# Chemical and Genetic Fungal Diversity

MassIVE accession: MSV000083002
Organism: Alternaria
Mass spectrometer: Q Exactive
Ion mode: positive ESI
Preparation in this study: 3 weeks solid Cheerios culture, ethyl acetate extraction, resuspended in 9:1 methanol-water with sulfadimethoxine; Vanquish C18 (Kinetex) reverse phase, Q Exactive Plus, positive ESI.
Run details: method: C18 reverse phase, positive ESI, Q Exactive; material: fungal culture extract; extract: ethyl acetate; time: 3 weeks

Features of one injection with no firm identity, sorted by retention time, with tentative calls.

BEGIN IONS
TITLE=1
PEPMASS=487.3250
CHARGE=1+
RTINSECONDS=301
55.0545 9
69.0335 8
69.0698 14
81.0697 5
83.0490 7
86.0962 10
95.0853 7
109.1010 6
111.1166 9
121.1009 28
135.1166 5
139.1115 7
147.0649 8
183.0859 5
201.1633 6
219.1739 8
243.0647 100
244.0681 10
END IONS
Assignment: Fragments with one fitting formula: 139.1115 C9H15O+, 135.1166 C10H15+, 121.1009 C9H13+, 111.1166 C8H15+, 109.1010 C8H13+, 95.0853 C7H11+, 86.0962 C5H12N+, 83.0490 C5H7O+, 81.0697 C6H9+, 69.0698 C5H9+, 69.0335 C4H5O+, 55.0545 C4H7+.

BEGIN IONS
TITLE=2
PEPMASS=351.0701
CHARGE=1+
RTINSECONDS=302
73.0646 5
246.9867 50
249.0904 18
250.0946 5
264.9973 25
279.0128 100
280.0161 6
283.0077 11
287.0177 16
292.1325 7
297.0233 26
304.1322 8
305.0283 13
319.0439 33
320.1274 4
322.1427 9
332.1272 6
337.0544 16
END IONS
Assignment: Mass differences fit CH4O to 319.0439, C2H6O to 305.0283, C5H8 to 283.0077. Ranked ion formulas (unconfirmed): C16H15O9+ (score 0.89, explains 69%). The first would be C16H14O9 as [M+H]+. If C16H15O9+: fragment formulas: 337.0544 C15H13O9+, 319.0439 C15H11O8+, 305.0283 C14H9O8+, 297.0233 C12H9O9+, 283.0077 C11H7O9+, 279.0128 C12H7O8+, 73.0646 C4H9O+.

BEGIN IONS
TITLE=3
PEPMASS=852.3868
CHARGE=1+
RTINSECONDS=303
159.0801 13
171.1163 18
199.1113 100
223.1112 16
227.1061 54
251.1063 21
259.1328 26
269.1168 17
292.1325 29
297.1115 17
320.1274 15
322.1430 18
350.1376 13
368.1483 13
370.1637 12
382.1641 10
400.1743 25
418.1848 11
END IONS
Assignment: Fragments with one fitting formula: 171.1163 C13H15+.
